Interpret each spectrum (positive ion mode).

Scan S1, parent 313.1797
156.0939 124 C12H12+•
169.1014 332 C13H13+
173.0942 222
182.1087 133 C14H14+•
183.1148 136
187.1122 280 C13H15O+
195.1166 147 C15H15+
209.1342 188
210.1429 193
211.1131 999 C15H15O+
212.1164 159
223.1488 180 C17H19+ (loss of C3H6O3)
225.1267 210 C16H17O+ (loss of C4H8O2)
227.1199 171
238.1692 153
255.1143 177
267.1746 442 C19H23O+ (loss of CH2O2)
268.1792 144
Interpretation: Likely formula C20H24O3 ([M+H]+, ion C20H25O3+). (p = 0.84). Elutes at 2.3 min.
Structure candidates for C20H24O3 [M+H]+, most likely first: CCc1c(C)ccc2c1C(=O)CC1C3(C)CCCC21COC3=O: 26%; C=C(C)c1ccc2c(c1)C(=O)CC1C(C)(C(=O)O)CCCC21C (in silico): 8%; CCc1c(C)ccc2c1C(=O)CC1C3(C)CCCC21OCC3=O: 4%; not listed: 62%

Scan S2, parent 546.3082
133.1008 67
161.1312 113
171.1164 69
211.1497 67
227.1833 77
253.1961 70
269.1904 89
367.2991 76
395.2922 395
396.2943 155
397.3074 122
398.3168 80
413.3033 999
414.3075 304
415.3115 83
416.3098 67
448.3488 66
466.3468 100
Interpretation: Ion formula C27H48NO8S+; adduct and structure open. Another ion of the same compound would help confirm this. Much of the strong signal is not assigned to this ion. Elutes at 2.6 min.

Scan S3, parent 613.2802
126.0219 104 C2H8NO3S+
199.1506 46 C12H23S+
208.0638 98 C7H14NO4S+
209.1334 64
213.1650 75 C16H21+
227.1427 120 C16H19O+
227.1796 41 C17H23+
295.2411 44 C22H31+
319.2411 149
337.2524 486
338.2554 106
352.1578 35
462.2659 999
463.2691 372
464.2666 99
480.2750 188
481.2774 66
498.2869 62
Interpretation: [M+NH4]+ of C26H45NO10S2; a weak lead is 3-Sulfocholyltaurine, CC(CCC(=O)NCCS(=O)(=O)O)C1CCC2C3C(O)CC4CC(OS(=O)(=O)O)CCC4(C)C3CC(O)C12C or something close to it. Likely class: Steroids and steroid derivatives. (p = 0.52). Elutes at 2.1 min.
Structure candidates for C26H45NO10S2 [M+NH4]+, most likely first: 3-Sulfocholyltaurine, CC(CCC(=O)NCCS(=O)(=O)O)C1CCC2C3C(O)CC4CC(OS(=O)(=O)O)CCC4(C)C3CC(O)C12C: 28%; CC(CCC(=O)NCCS(=O)(=O)O)C1CCC2C3C(OS(=O)(=O)O)CC4CC(O)CCC4(C)C3CC(O)C12C: 14%; CC(CCC(=O)NCCS(=O)(=O)O)C1CCC2C3C(O)CC4CC(O)CCC4(C)C3CC(OS(=O)(=O)O)C12C (in silico): 3%; not listed: 55%

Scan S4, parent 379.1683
121.1022 35
160.0412 34
173.0786 35
174.0916 62 C11H12NO+
187.1007 44
188.1082 82 C12H14NO+
201.0727 37
201.1157 101 C13H15NO+•
202.1232 999 C13H16NO+
203.1276 82
216.1393 152 C14H18NO+
217.1460 32
234.0932 59 C16H12NO+
Interpretation: Likely formula C19H26N2O4S ([M+H]+, ion C19H27N2O4S+). A better scan would help confirm this. (p = 0.73). Elutes at 2.3 min.

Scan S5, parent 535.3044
85.0271 144
126.0215 571 C2H8NO3S+
135.1165 57 C10H15+
144.1016 228 C7H14NO2+
205.1948 98 C15H25+
215.1787 62 C16H23+
223.2057 116 C15H27O+
251.1997 90 C16H27O2+
268.2278 159 C16H30NO2+
269.2103 128 C16H29O3+
287.2212 416 C16H31O4+
288.2251 87
325.2372 188 C19H33O4+
358.2049 247 C18H32NO4S+
376.2128 101
411.3188 268
412.3057 999 C23H42NO5+
413.3112 247
Interpretation: Likely formula C25H46N2O8S ([M+H]+, ion C25H47N2O8S+). A better scan would help confirm this. (p = 0.76). Elutes at 2.3 min.
Structure candidates for C25H46N2O8S [M+H]+, most likely first: C[N+](C)(C)CC(CC(=O)[O-])OC(=O)CCCCCCCC=CCCCCCC(=O)NCCS(=O)(=O)O (in silico): 16%; not listed: 84%

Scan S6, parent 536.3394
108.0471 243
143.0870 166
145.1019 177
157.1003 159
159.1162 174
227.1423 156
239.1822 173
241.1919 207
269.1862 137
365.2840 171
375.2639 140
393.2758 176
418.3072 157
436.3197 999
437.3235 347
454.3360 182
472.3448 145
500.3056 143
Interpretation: By mass alone: 145.1019 C11H13+. Elutes at 2.5 min.

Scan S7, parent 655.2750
106.0637 153
141.0190 150 C6H5O4+
151.1134 130
161.1341 147
163.0798 164
163.1459 142
165.0922 999 C10H13O2+
171.1174 183 C13H15+
189.1649 233 C14H21+
201.1697 125
203.1850 211
205.1188 172 C8H17N2O4+
207.1738 147 C14H23O+
233.2303 136
423.3598 239
479.8712 125
596.2538 133 C35H36N2O7+•
655.2733 782 C36H39N4O8+ precursor
Interpretation: Ion formula probably C36H39N4O8+. (p = 0.52). Elutes at 2.6 min.

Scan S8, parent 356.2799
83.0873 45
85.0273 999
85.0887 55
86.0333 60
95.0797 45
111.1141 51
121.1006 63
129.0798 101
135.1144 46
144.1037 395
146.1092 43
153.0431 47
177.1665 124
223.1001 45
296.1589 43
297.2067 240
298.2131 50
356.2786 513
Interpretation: Ion formula C20H38NO4+; adduct and structure open. A better scan would help confirm this. Elutes at 2.8 min.

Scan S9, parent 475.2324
119.0816 76
141.0183 79 C6H5O4+
145.1019 304 C11H13+
147.1167 146 C11H15+
157.1009 167 C12H13+
171.1175 999 C13H15+
172.1211 255
183.1170 289 C14H15+
184.1228 77
187.1121 77 C13H15O+
195.1150 83
197.1301 82
211.1513 101
251.1803 112 C19H23+
253.1969 127 C19H25+
269.1885 87 C19H25O+
299.1997 386 C20H27O2+
300.2032 118
Interpretation: Likely formula C26H34O8 ([M+H]+, ion C26H35O8+). (p = 0.88). Elutes at 2.4 min.

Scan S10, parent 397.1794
148.0761 140 C9H10NO+
150.0914 36
163.0983 34
176.1073 145 C11H14NO+
188.1082 52 C12H14NO+
192.1032 37
192.1387 224 C12H18NO+
204.1028 37
216.1384 240 C14H18NO+
217.1420 33
234.1492 999 C14H20NO2+
235.1520 122
Interpretation: Ion formula probably C19H29N2O5S+. (p = 0.56). Elutes at 2.1 min.

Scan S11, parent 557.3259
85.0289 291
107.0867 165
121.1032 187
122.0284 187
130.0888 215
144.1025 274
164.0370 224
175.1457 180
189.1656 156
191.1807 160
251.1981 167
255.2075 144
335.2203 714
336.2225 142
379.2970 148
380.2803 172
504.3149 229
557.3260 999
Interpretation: By mass alone: 144.1025 C7H14NO2+, 107.0867 C8H11+, 85.0289 C4H5O2+. Elutes at 2.8 min.

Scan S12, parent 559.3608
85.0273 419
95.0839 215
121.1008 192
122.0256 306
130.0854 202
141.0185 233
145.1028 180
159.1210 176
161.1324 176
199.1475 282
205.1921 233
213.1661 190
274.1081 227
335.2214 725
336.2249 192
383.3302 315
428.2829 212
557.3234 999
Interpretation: Ion formula probably C33H51O7+. Elutes at 2.7 min.

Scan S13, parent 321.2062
109.1010 39
119.0881 35
123.1158 39
137.0959 157 C9H13O+
146.0615 35
165.0910 999 C10H13O2+
166.0949 112
173.1319 30
Interpretation: [M+H]+ of C19H28O4; best candidate, uncertain: 5'-Carboxy-alpha-chromanol, Cc1c(C)c2c(c(C)c1O)CCC(C)(CCCC(C)C(=O)O)O2. A better scan would help confirm this. (p = 0.62). Elutes at 2.4 min.
Structure candidates for C19H28O4 [M+H]+, most likely first: 5'-Carboxy-alpha-chromanol, Cc1c(C)c2c(c(C)c1O)CCC(C)(CCCC(C)C(=O)O)O2: 62%; Cc1c(C)c2c(c(C)c1O)CCC(C)(CCC(=O)OC(C)C)O2: 6%; not listed: 32%

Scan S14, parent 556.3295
106.0642 464 C7H8N+
114.0374 352 C5H8NS+
145.1027 245
147.1179 273 C11H15+
160.0429 999 C6H10NO2S+
173.0689 261
174.0613 252
201.0676 280
213.0672 227
227.1805 220 C17H23+
267.2104 474 C20H27+
321.2565 227
333.0892 572 C13H19NO7S+•
377.2838 561 C27H37O+
378.2889 227
494.3300 234 C28H48NO4S+ (loss of CH2O3)
502.2971 840 C29H44NO4S+ (loss of 3 H2O)
503.3019 420
Interpretation: Ion formula probably C29H50NO7S+. Likely class: Steroids and steroid derivatives. (p = 0.55). Elutes at 2.5 min.

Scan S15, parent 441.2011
117.0325 92 C8H5O+
135.0831 62
137.0949 58
145.0285 614 C9H5O2+
149.0566 88 C4H9N2O4+
149.0962 57 C10H13O+
161.0971 54 C11H13O+
165.0910 208 C10H13O2+
175.0758 61 C11H11O2+
177.0556 999 C10H9O3+
178.0577 116
179.0973 59
181.0867 99 C10H13O3+
203.1084 56
205.1181 52 C8H17N2O4+
220.1279 54
237.1488 51 C14H21O3+
301.1817 73 C19H25O3+
Interpretation: [M+H]+ of C24H28N2O6; best candidate, uncertain: Diferuloyl putrescine, COc1cc(C=CC(=O)NCCCCNC(=O)C=Cc2ccc(O)c(OC)c2)ccc1O. Likely class: Cinnamic acids and derivatives. (p = 0.54). Elutes at 2.2 min.
Structure candidates for C24H28N2O6 [M+H]+, most likely first: Diferuloyl putrescine, COc1cc(C=CC(=O)NCCCCNC(=O)C=Cc2ccc(O)c(OC)c2)ccc1O: 54%; COc1cc(C=CC(=O)N(CCCCN)C(=O)C=Cc2ccc(O)c(OC)c2)ccc1O: 20%; COc1cc(C=CC(=O)NCCC(O)CCNC(=O)C=Cc2ccc(O)cc2)ccc1O: 3%; not listed: 23%

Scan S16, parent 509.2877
85.0287 407 C4H5O2+
107.0839 244
126.0216 999 C2H8NO3S+
133.1014 230 C10H13+
144.1011 303 C7H14NO2+
157.0999 208
177.1309 203 C9H21OS+
195.1730 329
259.1923 287 C14H27O4+
297.2018 306
323.2341 237 C18H31N2O3+
331.1877 229 C15H27N2O6+
333.2085 261
351.2304 293 C16H35N2O4S+
369.2438 279
384.2732 828 C21H38NO5+
385.2755 246
509.2896 757 C23H45N2O8S+ precursor
Interpretation: Likely formula C23H44N2O8S ([M+H]+, ion C23H45N2O8S+). Likely class: Fatty Acyls. A better scan would help confirm this. (p = 0.90). Elutes at 2.2 min.
Structure candidates for C23H44N2O8S [M+H]+, most likely first: C[N+](C)(C)CC(CC(=O)[O-])OC(=O)CCCCCCCCCCCCC(=O)NCCS(=O)(=O)O (in silico): 20%; not listed: 80%

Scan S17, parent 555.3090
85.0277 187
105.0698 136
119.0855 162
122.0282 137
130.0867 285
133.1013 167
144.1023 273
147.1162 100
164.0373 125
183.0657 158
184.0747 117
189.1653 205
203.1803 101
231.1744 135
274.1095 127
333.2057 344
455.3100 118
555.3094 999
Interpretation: Candidate ion formulas, none certain: C28H47N2O7S+ (96% of fragment height). By mass alone: 133.1013 C10H13+, 119.0855 C9H11+, 105.0698 C8H9+. Elutes at 2.6 min.

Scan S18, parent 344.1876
95.0844 33
119.0865 36
121.0675 33
126.0139 36
127.0215 34
139.0215 102 C7H7OS+
154.1612 35
155.1431 48 C10H19O+
179.1451 50
212.1476 44 C12H22NS+
222.1855 342 C14H24NO+
223.1718 62
239.1466 999 C14H23OS+
240.1503 138
240.1958 72 C14H26NO2+
241.1441 36
262.1839 37
280.1703 35
Interpretation: Ion formula probably C17H30NO4S+. (p = 0.57). Elutes at 2.5 min.

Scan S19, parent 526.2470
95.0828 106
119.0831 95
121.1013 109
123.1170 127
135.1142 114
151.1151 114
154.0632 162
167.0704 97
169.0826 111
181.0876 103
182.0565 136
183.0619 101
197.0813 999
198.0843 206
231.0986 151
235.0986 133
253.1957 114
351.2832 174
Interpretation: By mass alone: 123.1170 C9H15+, 121.1013 C9H13+. Elutes at 2.8 min.

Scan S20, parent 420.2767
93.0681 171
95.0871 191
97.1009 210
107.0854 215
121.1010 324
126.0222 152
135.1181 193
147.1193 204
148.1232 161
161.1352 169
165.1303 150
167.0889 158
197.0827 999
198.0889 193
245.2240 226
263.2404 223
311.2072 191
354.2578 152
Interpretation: By mass alone: 135.1181 C10H15+, 121.1010 C9H13+, 107.0854 C8H11+, 97.1009 C7H13+. Elutes at 2.6 min.

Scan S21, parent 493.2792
107.0854 161 C8H11+
111.0812 226 C7H11O+
135.1174 204 C10H15+
147.1166 191 C11H15+
159.1177 178 C12H15+
161.1317 234 C12H17+
171.1176 173 C13H15+
173.1304 195
185.1333 167 C14H17+
225.1633 158 C17H21+
255.2111 206 C19H27+
271.2059 563 C19H27O+
272.2082 156
281.2262 829 C21H29+
282.2289 166
299.2375 999 C21H31O+
300.2405 186
317.2486 389 C21H33O2+
Interpretation: Ion formula probably C27H41O8+. Likely class: Steroids and steroid derivatives. (p = 0.73). Elutes at 2.4 min.
Structure candidates, most likely first: CC(=O)C1CCC2C3CC=C4CC(OC5OC(C(=O)O)C(O)C(O)C5O)CCC4(C)C3CCC12C as [M+H]+ (in silico): 9%; 17alpha-hydroxypregnanolone glucuronide, CC(=O)C1(O)CCC2C3CCC4CC(OC5OC(C(=O)O)C(O)C(O)C5O)CCC4(C)C3CCC21C as [M+H-H2O]+: 3%; not listed: 88%

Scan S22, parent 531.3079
126.0214 723 C2H8NO3S+
133.1008 146 C10H13+
135.1186 139
185.1332 241 C14H17+
208.0633 241 C7H14NO4S+
209.1330 174
255.1053 139 C13H19O3S+
317.2248 177
325.2563 131 C20H37OS+
335.2357 341
353.2474 200
387.2515 999
388.2548 281
460.2436 204
478.2599 282 C26H40NO5S+ (loss of 2 H2O + NH3)
479.2608 150 C25H39N2O5S+ (loss of CH8O2)
512.2635 164
513.2684 139
Interpretation: Likely formula C26H43NO7S ([M+NH4]+, ion C26H47N2O7S+). Likely class: Steroids and steroid derivatives. (p = 0.76). Elutes at 2.2 min.
Structure candidates for C26H43NO7S [M+NH4]+, most likely first: 7-oxo-taurodeoxycholate, CC(CCC(=O)NCCS(=O)(=O)O)C1CCC2C3C(=O)CC4CC(O)CCC4(C)C3CC(O)C12C: 15%; CC(CCC(=O)NCCS(=O)(=O)O)C1CCC2C3C(O)CC4CC(=O)CCC4(C)C3CC(O)C12C: 4%; CC(CCC(=O)NCCS(=O)(=O)O)C1CCC23C4C(CC(O)C12C)C1(C)CCC(O)CC1CC43O: 4%; not listed: 77%

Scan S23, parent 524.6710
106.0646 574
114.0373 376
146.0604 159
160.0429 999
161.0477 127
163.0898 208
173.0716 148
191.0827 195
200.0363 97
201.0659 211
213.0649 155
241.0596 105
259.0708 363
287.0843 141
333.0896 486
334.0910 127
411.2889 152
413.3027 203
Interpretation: By mass alone: 106.0646 C7H8N+. Elutes at 2.6 min.

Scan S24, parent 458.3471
85.0278 685 C4H5O2+
95.0860 158 C7H11+
109.1024 182 C8H13+
111.0812 165 C7H11O+
121.1008 139 C9H13+
131.0869 148
133.1049 158
135.1181 208 C10H15+
144.1045 312
145.1022 173 C11H13+
153.1285 184 C10H17O+
233.2234 229
251.2354 188
279.2367 169
315.2544 400 C18H35O4+
316.2602 257
353.2652 210
458.3467 999 C25H48NO6+ precursor
Interpretation: Likely formula C25H47NO6 ([M+H]+, ion C25H48NO6+). A better scan would help confirm this. (p = 0.87). Elutes at 2.9 min.

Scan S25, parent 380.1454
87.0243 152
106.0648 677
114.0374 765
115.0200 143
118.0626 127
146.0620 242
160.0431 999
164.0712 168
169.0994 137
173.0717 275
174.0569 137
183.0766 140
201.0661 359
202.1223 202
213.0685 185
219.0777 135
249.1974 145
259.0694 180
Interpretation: By mass alone: 106.0648 C7H8N+. Elutes at 2.3 min.

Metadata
Organism or sample type: Mus musculus
MS platform: impact
Sample: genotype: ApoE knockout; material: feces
Data set: ApoE-Knockout Mice Hypoxia Antibiotics
